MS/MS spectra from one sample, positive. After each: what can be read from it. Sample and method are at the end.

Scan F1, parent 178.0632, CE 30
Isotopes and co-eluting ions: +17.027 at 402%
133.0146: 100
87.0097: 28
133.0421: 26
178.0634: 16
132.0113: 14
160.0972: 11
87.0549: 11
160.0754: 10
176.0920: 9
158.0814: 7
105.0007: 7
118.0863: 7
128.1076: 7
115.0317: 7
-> Precursor loses CH3NO to 133.0421. Small ions: 118.0863 C5H12NO2+, 87.0549 C3H7N2O+. No formula scored well. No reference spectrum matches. Retention 5.3 min.

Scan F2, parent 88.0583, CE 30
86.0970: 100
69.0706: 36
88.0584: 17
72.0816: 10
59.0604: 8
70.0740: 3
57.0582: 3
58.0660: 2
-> No formula scored well. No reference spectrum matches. The spectrum may be mixed. Retention 5.5 min.

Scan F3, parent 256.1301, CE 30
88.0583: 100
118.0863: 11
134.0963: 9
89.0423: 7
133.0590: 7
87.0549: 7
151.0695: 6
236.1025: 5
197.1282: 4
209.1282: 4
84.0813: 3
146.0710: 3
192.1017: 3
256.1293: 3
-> Small ions: 134.0963 C9H12N+, 118.0863 C5H12NO2+, 87.0549 C3H7N2O+. No formula scored well. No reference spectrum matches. Retention 5.4 min.

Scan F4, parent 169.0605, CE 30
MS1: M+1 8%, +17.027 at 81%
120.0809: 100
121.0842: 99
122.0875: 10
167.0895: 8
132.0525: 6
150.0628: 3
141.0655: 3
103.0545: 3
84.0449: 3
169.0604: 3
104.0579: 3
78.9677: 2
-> Best ion formula, uncertain: C7H9N2O3+. Possibly formed in the source. Much of the strong signal is not assigned to this ion. Retention 5.3 min.

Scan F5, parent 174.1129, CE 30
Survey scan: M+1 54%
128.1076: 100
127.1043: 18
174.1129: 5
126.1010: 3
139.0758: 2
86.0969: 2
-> Precursor loses CH2O2 to 128.1076. Small ions: 128.1076 C7H14NO+. No formula scored well. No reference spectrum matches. Retention 5.2 min.

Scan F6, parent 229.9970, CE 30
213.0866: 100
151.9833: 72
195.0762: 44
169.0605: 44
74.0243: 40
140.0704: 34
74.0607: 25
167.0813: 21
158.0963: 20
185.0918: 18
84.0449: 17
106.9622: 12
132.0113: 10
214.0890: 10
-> Small ions: 74.0607 C3H8NO+, 74.0243 C2H4NO2+. No formula scored well. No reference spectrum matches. The spectrum may be mixed. Retention 5.4 min.

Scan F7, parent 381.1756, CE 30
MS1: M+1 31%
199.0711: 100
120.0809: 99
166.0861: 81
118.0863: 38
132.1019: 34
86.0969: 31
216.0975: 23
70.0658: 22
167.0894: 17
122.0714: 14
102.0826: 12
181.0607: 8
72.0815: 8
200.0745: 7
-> Small ions: 132.1019 C6H14NO2+, 122.0714 C6H8N3+, 120.0809 C8H10N+, 118.0863 C5H12NO2+, 86.0969 C5H12N+, 72.0815 C4H10N+, 70.0658 C4H8N+. Often a marker: 120.0809 (phenylalanine immonium), 86.0969 (leucine or isoleucine immonium), 70.0658 (proline immonium); isomers are possible. No formula scored well. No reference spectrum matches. Retention 5.4 min.

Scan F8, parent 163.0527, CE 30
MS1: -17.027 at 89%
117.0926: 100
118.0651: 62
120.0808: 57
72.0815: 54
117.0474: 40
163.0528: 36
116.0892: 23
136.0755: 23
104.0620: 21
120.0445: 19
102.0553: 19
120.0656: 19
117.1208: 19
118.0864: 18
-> Best ion formula, uncertain: C5H11N2O2S+. This spectrum alone may not be enough to confirm it. Much of the strong signal is not assigned to this ion. Retention 5.3 min.

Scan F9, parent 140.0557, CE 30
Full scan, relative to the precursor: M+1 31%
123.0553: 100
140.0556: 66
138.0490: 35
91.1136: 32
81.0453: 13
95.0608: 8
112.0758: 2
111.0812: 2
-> No formula scored well. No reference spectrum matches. Retention 5.3 min.

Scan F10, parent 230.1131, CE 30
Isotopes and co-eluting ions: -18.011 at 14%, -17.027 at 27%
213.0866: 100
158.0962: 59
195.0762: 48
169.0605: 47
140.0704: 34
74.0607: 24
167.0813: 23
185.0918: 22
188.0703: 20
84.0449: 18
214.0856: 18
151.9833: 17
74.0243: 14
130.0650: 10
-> Best ion formula, uncertain: C9H16N3O4+. Retention 5.3 min.
Peaks:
  m/z 213.0866 C9H13N2O4+ (loss of NH3)
  m/z 195.0762 C9H11N2O3+ (loss of H2O + NH3)
  m/z 185.0918 C8H13N2O3+ (loss of CH3NO)
  m/z 169.0605 C7H9N2O3+ (loss of C2H7NO)
  m/z 167.0813 C8H11N2O2+ (loss of CH5NO2)
  m/z 140.0704 C7H10NO2+ (loss of C2H6N2O2)
  m/z 84.0449 C4H6NO+
  m/z 74.0607 C3H8NO+
  m/z 74.0243 C2H4NO2+

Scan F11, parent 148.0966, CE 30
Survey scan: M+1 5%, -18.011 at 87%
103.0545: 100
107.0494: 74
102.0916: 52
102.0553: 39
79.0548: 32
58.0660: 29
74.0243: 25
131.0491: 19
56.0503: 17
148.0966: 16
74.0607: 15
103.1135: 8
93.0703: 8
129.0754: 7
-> The ion is C6H14NO3+. Retention 5.4 min.

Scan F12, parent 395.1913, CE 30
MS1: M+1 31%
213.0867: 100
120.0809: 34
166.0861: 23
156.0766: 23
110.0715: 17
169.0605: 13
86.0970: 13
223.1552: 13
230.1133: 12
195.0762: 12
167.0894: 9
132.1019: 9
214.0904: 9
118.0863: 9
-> Small ions: 169.0605 C7H9N2O3+, 156.0766 C6H10N3O2+, 132.1019 C6H14NO2+, 120.0809 C8H10N+, 118.0863 C5H12NO2+, 110.0715 C5H8N3+, 86.0970 C5H12N+. Often a marker: 120.0809 (phenylalanine immonium), 110.0715 (histidine immonium); isomers are possible. Tentative formulas, best first: C18H27N4O6+ (score 0.09, explains 88%). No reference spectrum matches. Retention 5.3 min.

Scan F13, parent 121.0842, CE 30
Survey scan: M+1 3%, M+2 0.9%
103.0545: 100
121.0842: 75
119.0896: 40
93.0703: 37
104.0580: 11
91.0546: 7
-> The ion is C8H10N+. The selected precursor is its M+1 isotope peak. Retention 5.3 min.

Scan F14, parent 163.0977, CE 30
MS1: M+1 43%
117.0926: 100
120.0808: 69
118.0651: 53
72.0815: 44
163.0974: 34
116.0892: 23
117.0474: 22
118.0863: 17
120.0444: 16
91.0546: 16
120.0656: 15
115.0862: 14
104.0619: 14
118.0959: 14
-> Precursor loses CH2O2 to 117.0926. Small ions: 120.0808 C8H10N+, 118.0651 C8H8N+, 91.0546 C7H7+, 72.0815 C4H10N+. Often a marker: 120.0808 (phenylalanine immonium), 91.0546 (benzyl or tropylium); isomers are possible. No formula scored well. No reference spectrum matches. Retention 5.2 min.

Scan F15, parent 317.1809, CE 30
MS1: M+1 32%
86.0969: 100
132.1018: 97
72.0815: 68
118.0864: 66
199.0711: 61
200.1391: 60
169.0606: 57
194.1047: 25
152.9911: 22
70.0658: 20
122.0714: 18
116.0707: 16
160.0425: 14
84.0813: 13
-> Ion C13H25N4O5+, likely [M+H]+ of C13H24N4O5; structure open. A better scan would help confirm this. Retention 5.4 min.
Peaks:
  m/z 200.1391 C9H18N3O2+
  m/z 199.0711 C8H11N2O4+
  m/z 194.1047 C10H14N2O2+•
  m/z 169.0606 C7H9N2O3+
  m/z 132.1018 C6H14NO2+
  m/z 122.0714 C6H8N3+
  m/z 118.0864 C5H12NO2+
  m/z 116.0707 C5H10NO2+
  m/z 86.0969 C5H12N+
  m/z 84.0813 C5H10N+
  m/z 72.0815 C4H10N+
  m/z 70.0658 C4H8N+

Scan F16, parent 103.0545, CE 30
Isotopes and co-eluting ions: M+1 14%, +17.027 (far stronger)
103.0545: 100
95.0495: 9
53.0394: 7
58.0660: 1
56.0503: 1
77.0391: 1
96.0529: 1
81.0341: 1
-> The ion is C8H7+. Retention 5.3 min.

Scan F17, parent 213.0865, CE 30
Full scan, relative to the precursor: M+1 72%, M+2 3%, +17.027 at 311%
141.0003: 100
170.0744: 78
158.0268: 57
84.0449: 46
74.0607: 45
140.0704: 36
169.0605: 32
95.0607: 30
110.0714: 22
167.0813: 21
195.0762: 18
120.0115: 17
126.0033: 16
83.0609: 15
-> Precursor loses H2O to 195.0762, CH2O2 to 167.0813, C5H7NO3 to 84.0449. Small ions: 169.0605 C7H9N2O3+, 110.0714 C5H8N3+, 95.0607 C5H7N2+, 84.0449 C4H6NO+, 83.0609 C4H7N2+, 74.0607 C3H8NO+. Often a marker: 110.0714 (histidine immonium), 84.0449 (glutamate or glutamine fragment); isomers are possible. No formula scored well. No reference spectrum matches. Retention 5.3 min.

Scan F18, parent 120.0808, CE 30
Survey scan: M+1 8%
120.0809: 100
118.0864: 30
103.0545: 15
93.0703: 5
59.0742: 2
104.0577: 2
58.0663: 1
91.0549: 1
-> The ion is C8H10N+. Retention 5.3 min.

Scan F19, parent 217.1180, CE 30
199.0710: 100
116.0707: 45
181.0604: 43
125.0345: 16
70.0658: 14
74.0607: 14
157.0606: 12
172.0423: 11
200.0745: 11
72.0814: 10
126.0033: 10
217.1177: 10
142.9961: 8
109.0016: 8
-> Ion C9H17N2O4+, likely [M+H]+ of C9H16N2O4; structure open. Much of the strong signal is not assigned to this ion. Retention 5.3 min.

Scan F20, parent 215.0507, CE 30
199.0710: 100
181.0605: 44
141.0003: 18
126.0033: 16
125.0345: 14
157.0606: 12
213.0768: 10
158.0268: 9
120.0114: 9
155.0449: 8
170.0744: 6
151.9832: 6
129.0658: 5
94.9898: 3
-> No formula scored well. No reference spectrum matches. Retention 5.4 min.

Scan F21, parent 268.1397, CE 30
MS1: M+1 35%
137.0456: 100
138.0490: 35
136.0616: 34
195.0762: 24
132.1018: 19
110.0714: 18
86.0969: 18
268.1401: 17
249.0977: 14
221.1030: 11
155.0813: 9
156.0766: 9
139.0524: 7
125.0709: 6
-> Small ions: 156.0766 C6H10N3O2+, 137.0456 C5H5N4O+, 136.0616 C5H6N5+, 132.1018 C6H14NO2+, 125.0709 C6H9N2O+, 110.0714 C5H8N3+, 86.0969 C5H12N+. Often a marker: 136.0616 (protonated adenine), 110.0714 (histidine immonium), 86.0969 (leucine or isoleucine immonium); isomers are possible. No formula scored well. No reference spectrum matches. Retention 5.3 min.

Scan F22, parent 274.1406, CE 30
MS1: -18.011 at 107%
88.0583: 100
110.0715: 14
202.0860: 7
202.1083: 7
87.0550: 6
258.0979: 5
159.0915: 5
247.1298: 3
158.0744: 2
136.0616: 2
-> Small ions: 110.0715 C5H8N3+, 87.0550 C3H7N2O+. No formula scored well. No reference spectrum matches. Retention 5.4 min.

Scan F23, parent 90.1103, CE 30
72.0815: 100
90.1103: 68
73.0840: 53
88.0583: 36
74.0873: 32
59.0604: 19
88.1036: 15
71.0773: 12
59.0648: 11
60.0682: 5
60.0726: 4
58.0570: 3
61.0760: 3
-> Best ion formula, uncertain: C4H13N2+. The selected precursor is its M+1 isotope peak. Retention 5.4 min.

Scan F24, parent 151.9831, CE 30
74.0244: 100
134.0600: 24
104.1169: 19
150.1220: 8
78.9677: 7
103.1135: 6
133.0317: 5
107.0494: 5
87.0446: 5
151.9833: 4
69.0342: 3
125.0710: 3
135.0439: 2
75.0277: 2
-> Tentative formulas, best first: C3H6NO2S2+ (score 0.12, explains 29%). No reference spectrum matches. Retention 5.5 min.

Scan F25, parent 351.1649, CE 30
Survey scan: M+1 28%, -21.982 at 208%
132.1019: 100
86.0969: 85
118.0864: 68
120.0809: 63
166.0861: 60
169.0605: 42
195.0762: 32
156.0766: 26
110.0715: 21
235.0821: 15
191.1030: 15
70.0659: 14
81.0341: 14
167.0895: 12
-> Small ions: 169.0605 C7H9N2O3+, 156.0766 C6H10N3O2+, 132.1019 C6H14NO2+, 120.0809 C8H10N+, 118.0864 C5H12NO2+, 110.0715 C5H8N3+, 86.0969 C5H12N+, 81.0341 C5H5O+, 70.0659 C4H8N+. Often a marker: 120.0809 (phenylalanine immonium), 110.0715 (histidine immonium), 86.0969 (leucine or isoleucine immonium); isomers are possible. No formula scored well. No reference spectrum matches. Retention 5.3 min.

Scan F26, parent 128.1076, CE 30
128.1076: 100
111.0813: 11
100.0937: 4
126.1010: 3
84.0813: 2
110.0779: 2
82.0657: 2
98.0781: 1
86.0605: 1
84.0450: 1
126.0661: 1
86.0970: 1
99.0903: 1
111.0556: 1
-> Best ion formula, uncertain: C7H14NO+. Retention 5.3 min.
Peaks:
  m/z 128.1076 C7H14NO+ precursor
  m/z 111.0813 C7H11O+ (loss of NH3)
  m/z 86.0970 C5H12N+ (loss of C2H2O)
  m/z 86.0605 C4H8NO+ (loss of C3H6)
  m/z 84.0813 C5H10N+ (loss of C2H4O)
  m/z 84.0450 C4H6NO+ (loss of C3H8)
  m/z 82.0657 C5H8N+ (loss of C2H6O)

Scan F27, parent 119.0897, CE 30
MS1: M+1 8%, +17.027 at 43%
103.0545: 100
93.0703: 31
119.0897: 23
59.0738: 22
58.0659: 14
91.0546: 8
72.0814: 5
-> No formula scored well. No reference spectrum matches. Retention 5.3 min.

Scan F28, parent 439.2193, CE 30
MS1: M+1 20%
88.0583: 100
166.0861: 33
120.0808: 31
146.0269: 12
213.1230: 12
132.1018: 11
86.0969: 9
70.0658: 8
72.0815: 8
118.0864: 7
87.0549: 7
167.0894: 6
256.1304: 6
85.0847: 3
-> Best ion formula, uncertain: C20H31N4O7+. This spectrum alone may not be enough to confirm it. Much of the strong signal is not assigned to this ion. Retention 5.4 min.

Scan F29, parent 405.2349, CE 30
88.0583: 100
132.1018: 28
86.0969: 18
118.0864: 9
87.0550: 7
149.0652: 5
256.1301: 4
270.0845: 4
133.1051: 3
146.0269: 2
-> Small ions: 132.1018 C6H14NO2+, 118.0864 C5H12NO2+, 87.0550 C3H7N2O+, 86.0969 C5H12N+. Often a marker: 86.0969 (leucine or isoleucine immonium); isomers are possible. No formula scored well. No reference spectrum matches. Retention 5.4 min.

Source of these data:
Source: Mus musculus gut microbiota
Acquired on: Thermo Q Exactive Orbitrap
Treatment: 13C-inulin
Dose: 4 g/L
Material: culture medium of fecal microbiota
Time: 24 h
Method: HILIC positive mode
Run details: matrix: Media
Project: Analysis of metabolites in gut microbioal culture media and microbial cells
